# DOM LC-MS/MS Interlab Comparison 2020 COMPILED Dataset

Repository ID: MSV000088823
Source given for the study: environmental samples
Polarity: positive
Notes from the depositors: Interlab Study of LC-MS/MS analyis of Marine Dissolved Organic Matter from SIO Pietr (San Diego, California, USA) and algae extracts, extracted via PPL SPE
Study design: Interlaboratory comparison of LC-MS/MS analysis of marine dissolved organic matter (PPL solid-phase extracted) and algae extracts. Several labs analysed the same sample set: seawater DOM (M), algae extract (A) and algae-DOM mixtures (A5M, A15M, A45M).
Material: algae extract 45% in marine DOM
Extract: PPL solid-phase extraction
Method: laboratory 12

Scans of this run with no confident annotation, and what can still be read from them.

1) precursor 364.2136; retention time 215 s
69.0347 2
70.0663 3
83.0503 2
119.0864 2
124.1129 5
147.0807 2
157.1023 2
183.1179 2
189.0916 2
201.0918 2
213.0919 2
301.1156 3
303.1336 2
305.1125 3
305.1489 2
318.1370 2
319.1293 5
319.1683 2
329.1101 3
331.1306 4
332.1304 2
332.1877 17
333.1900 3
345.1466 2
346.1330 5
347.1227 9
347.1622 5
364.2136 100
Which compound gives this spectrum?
C20H30NO5+; most likely C20H29NO5 as [M+H]+. No structure assigned.

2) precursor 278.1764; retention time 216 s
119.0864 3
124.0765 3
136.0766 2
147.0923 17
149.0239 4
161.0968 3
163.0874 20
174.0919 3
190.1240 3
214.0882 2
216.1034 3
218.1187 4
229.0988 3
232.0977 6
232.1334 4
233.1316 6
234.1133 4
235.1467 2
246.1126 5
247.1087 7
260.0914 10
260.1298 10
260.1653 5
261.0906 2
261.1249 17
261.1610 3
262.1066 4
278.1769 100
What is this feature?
Ion formula probably C16H24NO3+.

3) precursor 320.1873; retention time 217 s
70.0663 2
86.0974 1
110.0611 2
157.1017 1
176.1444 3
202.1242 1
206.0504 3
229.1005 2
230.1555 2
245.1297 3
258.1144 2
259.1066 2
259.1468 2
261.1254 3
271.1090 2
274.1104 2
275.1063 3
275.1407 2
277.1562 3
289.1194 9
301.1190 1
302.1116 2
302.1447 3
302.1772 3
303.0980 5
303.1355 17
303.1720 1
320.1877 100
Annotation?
Reads as metal adduct ion. Confidence 0.52.

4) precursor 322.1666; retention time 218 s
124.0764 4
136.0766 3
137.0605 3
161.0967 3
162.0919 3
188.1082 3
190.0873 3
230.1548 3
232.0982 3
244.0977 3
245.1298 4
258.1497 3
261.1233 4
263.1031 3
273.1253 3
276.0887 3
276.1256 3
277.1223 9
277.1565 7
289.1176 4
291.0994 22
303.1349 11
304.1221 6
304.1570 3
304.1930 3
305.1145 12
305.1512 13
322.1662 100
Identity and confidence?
Reads as metal adduct ion. Confidence 0.59.

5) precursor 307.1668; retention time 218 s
84.0454 7 C4H6NO+
104.0539 10
110.0610 4 C6H8NO+ loss of C10H15NO3
124.0764 6 C7H10NO+ loss of C9H13NO3
147.0479 7
164.0738 10
176.1078 4 C11H14NO+ loss of C5H9NO3
201.0920 5 C13H13O2+ loss of C3H10N2O2
216.1038 5 C13H14NO2+ loss of C3H9NO2
218.1190 4 C13H16NO2+ loss of C3H7NO2
230.0833 4 C13H12NO3+ loss of C3H11NO
234.1143 4 C13H16NO3+ loss of C3H7NO
244.0990 5 C14H14NO3+ loss of C2H9NO
245.1290 4 C14H17N2O2+ loss of C2H6O2
246.1146 4 C14H16NO3+ loss of C2H7NO
247.1084 6 C13H15N2O3+ loss of C3H8O
257.0938 4
261.1238 10 C14H17N2O3+ loss of C2H6O
262.1098 7 C14H16NO4+ loss of C2H7N
263.1411 4 C14H19N2O3+ loss of C2H4O
272.0921 4
275.1045 7
275.1404 4 C15H19N2O3+ loss of CH4O
289.1195 18
289.1557 10 C16H21N2O3+ loss of H2O
290.1046 14
290.1422 7
307.1686 100 C16H23N2O4+ precursor
What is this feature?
Ion formula probably C16H23N2O4+. This scan alone may not settle the call. Confidence 0.86.

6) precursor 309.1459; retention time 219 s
95.0503 5 C6H7O+
120.0816 14 C8H10N+ loss of C7H11NO5
123.0804 7
124.0765 8 C7H10NO+ loss of C8H11NO4
138.0923 7 C8H12NO+ loss of C7H9NO4
189.0922 5 C12H13O2+ loss of C3H8N2O3
203.1080 5 C13H15O2+ loss of C2H6N2O3
218.1188 6 C13H16NO2+ loss of C2H5NO3
220.0982 5 C12H14NO3+ loss of C3H7NO2
231.1143 6 C13H15N2O2+ loss of C2H6O3
232.0976 7 C13H14NO3+ loss of C2H7NO2
246.0777 6 C13H12NO4+ loss of C2H9NO
246.1127 10 C14H16NO3+ loss of CH5NO2
247.1454 5 C14H19N2O2+ loss of CH2O3
248.1299 6 C14H18NO3+ loss of CH3NO2
249.1257 7 C13H17N2O3+ loss of C2H4O2
259.1100 5 C14H15N2O3+ loss of CH6O2
263.1404 11 C14H19N2O3+ loss of CH2O2
264.0879 7 C13H14NO5+ loss of C2H7N
264.1204 7
274.0734 5
274.1090 8 C15H16NO4+ loss of H2O + NH3
277.1186 12 C14H17N2O4+ loss of CH4O
291.0986 19
291.1353 34 C15H19N2O4+ loss of H2O
292.0829 12
292.1192 17 C15H18NO5+ loss of NH3
309.1464 100 C15H21N2O5+ precursor
What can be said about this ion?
C15H21N2O5+; most likely C15H20N2O5 as [M+H]+. No structure assigned. Confidence 0.80.

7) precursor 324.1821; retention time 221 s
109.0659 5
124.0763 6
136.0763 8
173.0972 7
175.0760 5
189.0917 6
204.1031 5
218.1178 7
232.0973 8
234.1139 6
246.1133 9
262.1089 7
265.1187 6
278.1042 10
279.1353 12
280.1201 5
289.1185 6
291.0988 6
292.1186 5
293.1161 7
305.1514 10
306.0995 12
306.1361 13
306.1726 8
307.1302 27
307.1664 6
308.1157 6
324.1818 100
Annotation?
Ion formula probably C17H26NO5+.

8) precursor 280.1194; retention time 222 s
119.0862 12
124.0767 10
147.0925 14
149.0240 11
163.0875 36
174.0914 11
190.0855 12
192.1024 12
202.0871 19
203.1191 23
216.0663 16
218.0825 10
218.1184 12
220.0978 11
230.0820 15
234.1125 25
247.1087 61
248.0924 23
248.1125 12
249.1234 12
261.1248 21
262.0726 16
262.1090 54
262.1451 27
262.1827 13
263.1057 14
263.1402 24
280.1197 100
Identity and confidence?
Ion formula probably C14H18NO5+.

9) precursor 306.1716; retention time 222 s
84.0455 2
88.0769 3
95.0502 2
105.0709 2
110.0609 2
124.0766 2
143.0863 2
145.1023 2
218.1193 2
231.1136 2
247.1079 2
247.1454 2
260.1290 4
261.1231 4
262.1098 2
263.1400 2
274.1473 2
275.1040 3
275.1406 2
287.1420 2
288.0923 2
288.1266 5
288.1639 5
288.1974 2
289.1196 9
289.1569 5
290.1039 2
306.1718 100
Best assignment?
Ion formula probably C17H24NO4+.

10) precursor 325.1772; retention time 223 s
80.0506 4 C5H6N+
88.0403 8 C3H6NO2+
95.0866 4 C7H11+
124.0766 5 C7H10NO+
136.0762 4 C8H10NO+ loss of C8H15NO4
140.0714 4 C7H10NO2+ loss of C9H15NO3
152.0710 4 C8H10NO2+ loss of C8H15NO3
161.0971 5 C11H13O+ loss of C5H12N2O4
175.1128 6 C12H15O+ loss of C4H10N2O4
218.1189 5 C13H16NO2+ loss of C3H9NO3
220.0976 5 C12H14NO3+ loss of C4H11NO2
234.1140 5 C13H16NO3+ loss of C3H9NO2
248.1297 4 C14H18NO3+ loss of C2H7NO2
251.1401 21 C13H19N2O3+ loss of C3H6O2
262.1090 8 C14H16NO4+ loss of C2H9NO
266.1391 8 C14H20NO4+ loss of C2H5NO
266.1642 15 C14H22N2O3+•
279.1370 6 C14H19N2O4+ loss of C2H6O
280.1202 6 C14H18NO5+ loss of C2H7N
280.1569 10 C15H22NO4+ loss of CH3NO
290.1034 5
293.1151 5
307.1304 13
307.1670 5 C16H23N2O4+ loss of H2O
308.1147 12
308.1512 5 C16H22NO5+ loss of NH3
310.1537 13 C15H22N2O5+•
325.1783 100 C16H25N2O5+ precursor
What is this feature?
Ion formula C16H25N2O5+; adduct and structure open. This scan alone may not settle the call. Confidence 0.96.

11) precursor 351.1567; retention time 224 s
86.0976 5 C5H12N+
110.0610 5 C6H8NO+
120.0818 6 C8H10N+
122.0611 6 C7H8NO+
124.0767 6 C7H10NO+
136.0766 6 C8H10NO+
173.0974 7 C12H13O+ loss of C5H10N2O5
189.0919 5 C12H13O2+ loss of C5H10N2O4
244.0995 6 C14H14NO3+ loss of C3H9NO3
274.1106 7 C15H16NO4+ loss of C2H7NO2
287.0986 6
287.1368 6 C13H21NO6+•
288.0893 5 C15H14NO5+ loss of C2H9NO
288.1252 6 C16H18NO4+ loss of CH5NO2
291.1339 6 C15H19N2O4+ loss of C2H4O2
301.1194 6 C16H17N2O4+ loss of CH6O2
305.1150 8 C15H17N2O5+ loss of C2H6O
305.1473 8
306.1367 6 C16H20NO5+ loss of CH3NO
315.1332 5
316.1211 5 C17H18NO5+ loss of H2O + NH3
319.1310 20 C16H19N2O5+ loss of CH4O
320.1168 5
333.1082 15
333.1454 29 C17H21N2O5+ loss of H2O
333.1844 5
334.1321 14 C17H20NO6+ loss of NH3
351.1576 100 C17H23N2O6+ precursor
Identity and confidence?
Ion formula probably C17H23N2O6+. Confidence 0.85.

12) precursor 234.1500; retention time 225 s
61.0117 2
91.0551 1 C7H7+ loss of C7H13NO2
101.0606 1 C5H9O2+ loss of C9H11N
102.0566 1
102.0640 1
104.0715 2 C4H10NO2+ loss of C10H10
114.0921 1 C6H12NO+ loss of C8H8O
115.0956 1
119.0861 2 C9H11+ loss of C5H9NO2
124.0767 2 C7H10NO+ loss of C7H10O
133.1015 1
143.0861 1 C11H11+ loss of C3H9NO2
145.1016 1 C11H13+ loss of C3H7NO2
147.0812 1 C10H11O+ loss of C4H9NO
161.0968 2 C11H13O+ loss of C3H7NO
162.0915 1 C10H12NO+ loss of C4H8O
174.0915 1 C11H12NO+ loss of C3H8O
175.0748 2
188.1076 2 C12H14NO+ loss of C2H6O
188.1435 1 C13H18N+ loss of CH2O2
189.0900 2
206.1191 1 C12H16NO2+ loss of C2H4
216.1026 5
216.1395 2 C14H18NO+ loss of H2O
216.1757 2
217.0994 2
217.1348 6
234.1498 100 C14H20NO2+ precursor
What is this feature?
Ion formula probably C14H20NO2+. Confidence 0.88.

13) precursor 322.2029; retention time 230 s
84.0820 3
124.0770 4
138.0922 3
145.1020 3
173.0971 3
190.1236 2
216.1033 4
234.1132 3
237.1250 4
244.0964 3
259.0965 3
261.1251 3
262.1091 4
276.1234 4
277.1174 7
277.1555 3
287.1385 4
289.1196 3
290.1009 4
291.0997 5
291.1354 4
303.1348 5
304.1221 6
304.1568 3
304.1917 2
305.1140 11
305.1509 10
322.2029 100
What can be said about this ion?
Ion formula probably C18H28NO4+.

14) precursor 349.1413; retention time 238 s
93.0711 10 C7H9+
107.0866 8 C8H11+
124.0766 9 C7H10NO+
157.1023 8 C12H13+ loss of C5H8N2O6
161.0968 8 C11H13O+ loss of C6H8N2O5
173.0971 8 C12H13O+ loss of C5H8N2O5
185.0975 9 C13H13O+ loss of C4H8N2O5
197.0975 10 C14H13O+ loss of C3H8N2O5
201.0922 9 C13H13O2+ loss of C4H8N2O4
215.1085 8 C14H15O2+ loss of C3H6N2O4
243.1043 8 C15H15O3+ loss of C2H6N2O3
285.1157 12
286.1108 10
287.1380 9
289.1178 12
290.1042 8 C15H16NO5+ loss of C2H5NO
303.1323 17
304.1214 15 C16H18NO5+ loss of CH3NO
305.1519 8 C16H21N2O4+ loss of CO2
313.1136 9
317.1148 11 C16H17N2O5+ loss of CH4O
317.1508 19
331.1289 37 C17H19N2O5+ loss of H2O
331.1667 22
332.1131 18 C17H18NO6+ loss of NH3
332.1527 11
332.1905 14
349.1402 100 C17H21N2O6+ precursor
What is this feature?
Ion formula probably C17H21N2O6+. This scan alone may not settle the call. Confidence 0.87.

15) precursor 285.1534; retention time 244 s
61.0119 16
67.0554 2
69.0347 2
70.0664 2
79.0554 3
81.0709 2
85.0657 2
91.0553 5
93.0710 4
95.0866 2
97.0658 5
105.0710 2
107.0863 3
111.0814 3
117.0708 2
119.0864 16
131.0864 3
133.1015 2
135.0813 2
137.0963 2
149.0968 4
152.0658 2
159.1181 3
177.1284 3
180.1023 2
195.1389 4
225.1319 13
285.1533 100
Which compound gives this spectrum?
Neutral losses: C2H4O2 to 225.1319. By mass alone: 119.0864 C9H11+, 111.0814 C7H11O+, 107.0863 C8H11+, 105.0710 C8H9+, 97.0658 C6H9O+, 95.0866 C7H11+, 93.0710 C7H9+, 91.0553 C7H7+, 85.0657 C5H9O+, 81.0709 C6H9+, 79.0554 C6H7+, 70.0664 C4H8N+, 69.0347 C4H5O+, 67.0554 C5H7+.
